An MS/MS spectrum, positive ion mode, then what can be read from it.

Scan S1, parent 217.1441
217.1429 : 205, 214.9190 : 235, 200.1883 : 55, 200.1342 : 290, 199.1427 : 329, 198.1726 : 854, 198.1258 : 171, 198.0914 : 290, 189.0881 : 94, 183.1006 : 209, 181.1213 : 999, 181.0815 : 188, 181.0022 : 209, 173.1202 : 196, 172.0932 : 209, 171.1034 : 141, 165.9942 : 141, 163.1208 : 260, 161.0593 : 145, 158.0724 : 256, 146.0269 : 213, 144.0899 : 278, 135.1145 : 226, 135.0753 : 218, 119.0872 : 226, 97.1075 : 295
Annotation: Precursor loses C2H6O to 171.1034, C3H9N to 158.0724. Retention time: 2.6 min.

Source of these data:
Source given for the study: environmental samples
MS platform: maXis
Method: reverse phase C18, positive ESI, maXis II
Treatment: cadaver decomposition
Setting: semi-arid steppe facility
Material: soil swab near human cadaver
Dataset: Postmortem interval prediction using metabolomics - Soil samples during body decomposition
